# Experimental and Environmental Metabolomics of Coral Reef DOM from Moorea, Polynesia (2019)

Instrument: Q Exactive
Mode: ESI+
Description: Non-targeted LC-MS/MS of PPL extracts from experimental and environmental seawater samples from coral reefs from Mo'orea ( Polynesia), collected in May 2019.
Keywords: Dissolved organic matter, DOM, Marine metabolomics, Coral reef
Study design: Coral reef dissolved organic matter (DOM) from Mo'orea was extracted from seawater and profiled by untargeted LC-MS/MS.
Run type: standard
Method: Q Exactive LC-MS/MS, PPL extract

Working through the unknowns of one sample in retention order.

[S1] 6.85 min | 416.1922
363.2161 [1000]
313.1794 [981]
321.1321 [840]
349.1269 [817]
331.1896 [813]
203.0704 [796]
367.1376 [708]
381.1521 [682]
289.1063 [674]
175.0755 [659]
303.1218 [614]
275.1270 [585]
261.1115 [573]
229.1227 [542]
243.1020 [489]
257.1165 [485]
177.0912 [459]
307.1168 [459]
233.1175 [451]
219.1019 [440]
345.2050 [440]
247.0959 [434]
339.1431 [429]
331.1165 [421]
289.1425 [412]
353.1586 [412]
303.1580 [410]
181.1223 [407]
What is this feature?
Ion C19H30NO9+, likely [M+NH4]+ of C19H26O9; structure open.

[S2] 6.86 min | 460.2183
393.1561 [1000]
347.1494 [808] C19H23O6+
365.1599 [795] C19H25O7+ loss of C2H9NO3
333.1339 [745] C18H21O6+
425.1878 [740]
375.1442 [678] C20H23O7+ loss of CH11NO3
287.1279 [672]
273.1128 [646]
315.1230 [646] C18H19O5+
407.1699 [588] C21H27O8+ loss of 2 H2O + NH3
361.1284 [545] C19H21O7+ loss of C2H13NO3
379.1391 [539] C19H23O8+ loss of C2H11NO2
115.0391 [528] C5H7O3+
411.1688 [528]
305.1389 [520]
301.1073 [485]
245.1171 [466] C15H17O3+
109.0649 [456] C7H9O+
255.1028 [447]
319.1182 [434]
95.0492 [434] C6H7O+
291.1233 [434]
259.0972 [432]
301.1439 [431] C18H21O4+
351.1451 [423] C18H23O7+
231.1021 [400] C14H15O3+
155.0704 [399] C8H11O3+
329.1385 [399] C19H21O5+
Identity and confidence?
Ion C21H34NO10+, likely [M+NH4]+ of C21H30O10; structure open.

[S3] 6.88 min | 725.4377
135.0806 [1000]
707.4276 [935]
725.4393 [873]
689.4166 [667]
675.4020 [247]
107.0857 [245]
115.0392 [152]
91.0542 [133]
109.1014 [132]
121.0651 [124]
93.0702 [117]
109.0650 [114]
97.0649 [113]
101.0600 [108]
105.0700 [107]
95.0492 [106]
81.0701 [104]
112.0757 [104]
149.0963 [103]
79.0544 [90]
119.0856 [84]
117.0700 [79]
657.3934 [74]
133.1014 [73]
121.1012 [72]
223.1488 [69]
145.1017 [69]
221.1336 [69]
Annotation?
Neutral losses: H2O to 707.4276, 2 H2O to 689.4166. Ranked ion formulas (unconfirmed): C41H61N2O9+, score 0.69. The first would be C41H60N2O9 as [M+H]+. Assuming C41H61N2O9+: assigned ions: 707.4276 C41H59N2O8+, 689.4166 C41H57N2O7+, 675.4020 C40H55N2O7+, 223.1488 C17H19+, 221.1336 C17H17+, 149.0963 C10H13O+, 145.1017 C11H13+, 135.0806 C9H11O+, 133.1014 C10H13+, 121.1012 C9H13+, 121.0651 C8H9O+, 119.0856 C9H11+, 117.0700 C9H9+, 115.0392 C5H7O3+, 112.0757 C6H10NO+, 109.1014 C8H13+, 109.0650 C7H9O+, 107.0857 C8H11+, 105.0700 C8H9+, 101.0600 C5H9O2+, 97.0649 C6H9O+, 95.0492 C6H7O+, 93.0702 C7H9+, 91.0542 C7H7+, 81.0701 C6H9+, 79.0544 C6H7+. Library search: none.

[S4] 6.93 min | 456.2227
421.1892 [1000]
389.1601 [759] C21H25O7+ loss of CH9NO2
343.1544 [738] C20H23O5+
361.1654 [692] C20H25O6+ loss of C2H9NO3
403.1739 [612]
329.1388 [598] C19H21O5+
371.1492 [593] C21H23O6+ loss of CH11NO3
283.1331 [565]
407.1327 [539]
301.1437 [527]
407.1715 [511] C21H27O8+ loss of CH7NO
361.1276 [500] C19H21O7+ loss of C3H13NO2
315.1596 [490] C19H23O4+
311.1283 [490] C19H19O4+
375.1812 [488] C21H27O6+ loss of CH7NO3
347.1496 [479] C19H23O6+
315.1228 [453]
389.1215 [441]
301.1074 [430]
269.1176 [427]
287.1281 [417]
297.1487 [407] C19H21O3+
273.1125 [401]
255.1019 [400]
357.1331 [390] C20H21O6+ loss of C2H13NO3
241.1234 [383] C16H17O2+
325.1437 [364] C20H21O4+
379.1763 [363] C20H27O7+ loss of C2H7NO2
Identity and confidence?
The ion is C22H34NO9+.

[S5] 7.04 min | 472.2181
405.1535 [1000]
437.1804 [776] C22H29O9+ loss of H2O + NH3
377.1605 [750] C20H25O7+ loss of C2H9NO3
258.1705 [670] C13H24NO4+
423.1663 [669] C21H27O9+ loss of CH7NO
359.1494 [644] C20H23O6+
345.1337 [603] C19H21O6+
285.1124 [560]
299.1281 [540]
331.1548 [539] C19H23O5+
327.1228 [522] C19H19O5+
317.1389 [517]
387.1433 [503] C21H23O7+ loss of CH11NO3
419.1639 [487]
216.1237 [429] C10H18NO4+
363.1446 [408] C19H23O7+
109.0649 [407] C7H9O+
271.1332 [403]
229.1230 [386] C15H17O2+
303.1232 [372]
331.1179 [371]
215.1073 [370] C14H15O2+
373.1281 [365] C20H21O7+ loss of C2H13NO3
313.1438 [352] C19H21O4+
167.0705 [349] C9H11O3+
81.0702 [344] C6H9+
95.0494 [342] C6H7O+
391.1766 [340] C21H27O7+ loss of CH7NO3
Annotation?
The ion is C22H34NO10+.

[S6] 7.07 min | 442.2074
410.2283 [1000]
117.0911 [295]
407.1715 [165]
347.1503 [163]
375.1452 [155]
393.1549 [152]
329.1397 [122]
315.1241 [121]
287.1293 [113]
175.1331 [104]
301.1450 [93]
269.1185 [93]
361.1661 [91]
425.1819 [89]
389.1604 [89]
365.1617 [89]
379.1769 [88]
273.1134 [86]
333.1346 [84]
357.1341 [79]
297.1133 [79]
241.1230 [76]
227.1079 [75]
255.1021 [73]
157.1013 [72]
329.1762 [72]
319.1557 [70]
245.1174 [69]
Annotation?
Ion C21H32NO9+, likely [M+NH4]+ of C21H28O9; structure open.

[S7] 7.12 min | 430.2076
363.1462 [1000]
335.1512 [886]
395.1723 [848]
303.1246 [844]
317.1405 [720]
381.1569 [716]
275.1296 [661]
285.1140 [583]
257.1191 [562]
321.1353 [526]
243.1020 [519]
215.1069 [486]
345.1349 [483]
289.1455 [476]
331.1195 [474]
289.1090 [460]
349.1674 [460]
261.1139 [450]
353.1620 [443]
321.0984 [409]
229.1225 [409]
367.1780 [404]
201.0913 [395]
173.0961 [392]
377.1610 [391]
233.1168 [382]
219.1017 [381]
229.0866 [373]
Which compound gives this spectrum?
The ion is C20H32NO9+. This scan alone may not settle the call.

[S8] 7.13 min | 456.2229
421.1902 [1000]
389.1603 [931] C21H25O7+ loss of CH9NO2
361.1653 [823] C20H25O6+ loss of C2H9NO3
343.1545 [767] C20H23O5+
407.1716 [708] C21H27O8+ loss of CH7NO
329.1389 [702] C19H21O5+
301.1443 [630]
403.1725 [617]
283.1333 [561]
375.1812 [526] C21H27O6+ loss of CH7NO3
371.1490 [493] C21H23O6+ loss of CH11NO3
311.1281 [490] C19H19O4+
315.1229 [481]
361.1278 [475] C19H21O7+ loss of C3H13NO2
173.1328 [467] C13H17+
241.1232 [460] C16H17O2+
131.0856 [458] C10H11+
287.1284 [438]
315.1596 [438] C19H23O4+
347.1492 [437] C19H23O6+
227.1074 [416] C15H15O2+
269.1178 [411]
301.1077 [407]
407.1323 [406]
109.0650 [403] C7H9O+
379.1765 [395] C20H27O7+ loss of C2H7NO2
255.1023 [395]
255.1387 [389]
What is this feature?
Ion C22H34NO9+, likely [M+NH4]+ of C22H30O9; structure open.

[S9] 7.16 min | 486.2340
419.1740 [1000]
373.1653 [799] C21H25O6+
451.2061 [762]
359.1496 [655] C20H23O6+
401.1570 [615]
437.1902 [614]
433.1844 [608]
299.1281 [593]
391.1761 [591] C21H27O7+ loss of C2H9NO3
341.1391 [563] C20H21O5+
331.1545 [542]
313.1443 [520]
327.1226 [520]
109.0650 [514] C7H9O+
391.1379 [495]
119.0855 [480] C9H11+
345.1331 [475]
271.1334 [466]
359.1119 [462]
99.0441 [460] C5H7O2+
177.0912 [459] C11H13O2+
331.1179 [454]
189.0911 [453] C12H13O2+
387.1434 [453] C21H23O7+ loss of C2H13NO3
285.1125 [448]
95.0493 [442] C6H7O+
317.1386 [440]
151.0756 [432] C9H11O2+
Identity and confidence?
Ion C23H36NO10+, likely [M+NH4]+ of C23H32O10; structure open.

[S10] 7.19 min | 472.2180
405.1503 [1000]
437.1787 [970]
345.1346 [943] C19H21O6+
359.1504 [851] C20H23O6+
377.1611 [847]
423.1659 [789] C21H27O9+ loss of CH7NO
317.1400 [731]
285.1135 [711]
327.1243 [695]
299.1292 [670]
363.1453 [623] C19H23O7+
387.1443 [606] C21H23O7+ loss of CH11NO3
303.1241 [593]
109.0650 [591] C7H9O+
331.1553 [585] C19H23O5+
373.1290 [563] C20H21O7+ loss of C2H13NO3
419.1617 [546]
257.1176 [544] C16H17O3+
95.0492 [495] C6H7O+
391.1775 [474]
239.1088 [472]
215.1076 [471] C14H15O2+
313.1082 [469]
331.1185 [469]
313.1449 [460]
167.0706 [440] C9H11O3+
119.0856 [439] C9H11+
231.1019 [439] C14H15O3+
What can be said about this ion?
Ion C22H34NO10+, likely [M+NH4]+ of C22H30O10; structure open.

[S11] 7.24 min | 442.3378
117.0912 [1000] C6H13O2+
175.1332 [416] C9H19O3+
183.1020 [265] C10H15O3+
123.0806 [207] C8H11O+
425.2253 [157]
233.1749 [152] C12H25O4+
115.0756 [138] C6H11O2+
407.1704 [117]
425.3092 [117]
347.1494 [108]
375.1442 [105]
393.1550 [95]
375.1821 [93]
329.1390 [87]
315.1234 [77]
287.1283 [76]
407.2094 [74]
301.1445 [70]
251.1853 [65] C12H27O5+
227.1078 [64]
347.1868 [63]
269.1180 [62]
259.1336 [61]
389.1974 [61]
333.1705 [59]
329.1758 [59]
109.0649 [59] C7H9O+
333.1338 [59]
Annotation?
[M+NH4]+ of C21H44O8; probably PPG (7), CC(O)COC(C)COC(C)COC(C)COC(C)COC(C)COC(C)CO or a near isomer.
Candidates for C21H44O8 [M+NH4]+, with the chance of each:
  PPG (7), CC(O)COC(C)COC(C)COC(C)COC(C)COC(C)COC(C)CO 0.31
  something else 0.69

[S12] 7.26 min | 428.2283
361.1655 [1000] C20H25O6+ loss of CH9NO2
393.1921 [959] C21H29O7+ loss of H2O + NH3
315.1596 [874] C19H23O4+
333.1334 [846] C18H21O6+ loss of C3H13NO2
379.1387 [836]
361.1278 [784]
393.1532 [776]
343.1545 [736] C20H23O5+ loss of CH11NO3
375.1810 [725] C21H27O6+ loss of 2 H2O + NH3
301.1440 [692] C18H21O4+
333.1705 [688] C19H25O5+ loss of C2H9NO3
273.1127 [668]
301.1075 [616]
379.1765 [607] C20H27O7+ loss of CH7NO
287.1281 [586]
315.1229 [585] C18H19O5+
411.1591 [563]
351.1441 [551] C18H23O7+ loss of C3H11NO
347.1491 [547] C19H23O6+ loss of C2H11NO2
273.1488 [522]
255.1385 [512]
347.1860 [502] C20H27O5+ loss of CH7NO3
231.1020 [498] C14H15O3+
181.0861 [495] C10H13O3+
319.1545 [491] C18H23O5+
319.1179 [486]
365.1596 [476] C19H25O7+ loss of C2H9NO
259.1333 [475]
What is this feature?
Ion C21H34NO8+, likely [M+NH4]+ of C21H30O8; structure open.

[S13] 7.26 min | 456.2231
421.1877 [1000]
389.1602 [998] C21H25O7+ loss of CH9NO2
343.1544 [882] C20H23O5+
361.1653 [869] C20H25O6+ loss of C2H9NO3
329.1388 [794] C19H21O5+
407.1712 [755] C21H27O8+ loss of CH7NO
283.1334 [646]
301.1441 [592]
371.1487 [540] C21H23O6+ loss of CH11NO3
403.1720 [531]
361.1277 [521] C19H21O7+ loss of C3H13NO2
269.1178 [512]
315.1597 [508] C19H23O4+
311.1282 [508] C19H19O4+
347.1495 [503] C19H23O6+
379.1763 [498] C20H27O7+ loss of C2H7NO2
315.1230 [494]
287.1281 [493]
241.1235 [447] C16H17O2+
357.1334 [442] C20H21O6+ loss of C2H13NO3
301.1077 [433]
297.1488 [427] C19H21O3+
255.1389 [426]
407.1322 [424]
259.1328 [409] C16H19O3+
375.1812 [408] C21H27O6+ loss of CH7NO3
119.0857 [407] C9H11+
375.1442 [405] C20H23O7+ loss of C2H11NO2
Annotation?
Ion C22H34NO9+, likely [M+NH4]+ of C22H30O9; structure open.

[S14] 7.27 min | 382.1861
347.1863 [1000]
95.0856 [993] C7H11+
201.0912 [976] C13H13O2+
365.1595 [895] C19H25O7+ loss of NH3
347.1488 [886] C19H23O6+ loss of H2O + NH3
276.1602 [828] C16H22NO3+
329.1754 [822]
262.1441 [800] C15H20NO3+
333.1337 [786] C18H21O6+ loss of CH7NO
336.1819 [710] C18H26NO5+ loss of CH2O2
145.1013 [618] C11H13+
319.1544 [585] C18H23O5+ loss of CH5NO2
365.1975 [508]
350.1608 [507] C18H24NO6+ loss of CH4O
287.1282 [506] C17H19O4+ loss of C2H9NO3
173.0963 [503] C12H13O+
245.1174 [493] C15H17O3+
269.1540 [467] C18H21O2+
217.1225 [460] C14H17O2+
159.0807 [454] C11H11O+
157.1013 [451] C12H13+
294.1701 [440] C16H24NO4+ loss of C3H4O3
301.1804 [432]
305.1391 [430] C17H21O5+ loss of C2H7NO2
185.0962 [423] C13H13O+
287.1646 [421] C18H23O3+ loss of CH5NO4
315.1599 [416]
315.1230 [404] C18H19O5+ loss of CH9NO2
Identity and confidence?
The ion is C19H28NO7+.

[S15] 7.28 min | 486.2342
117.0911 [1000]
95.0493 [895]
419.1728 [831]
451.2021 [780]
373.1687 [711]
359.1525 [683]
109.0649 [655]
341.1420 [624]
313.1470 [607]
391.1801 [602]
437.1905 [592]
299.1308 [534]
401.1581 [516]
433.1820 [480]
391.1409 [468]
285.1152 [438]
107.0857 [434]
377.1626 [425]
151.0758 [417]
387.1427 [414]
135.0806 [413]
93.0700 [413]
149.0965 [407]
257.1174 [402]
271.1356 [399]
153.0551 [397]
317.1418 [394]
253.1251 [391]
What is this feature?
Ion C23H36NO10+, likely [M+NH4]+ of C23H32O10; structure open.
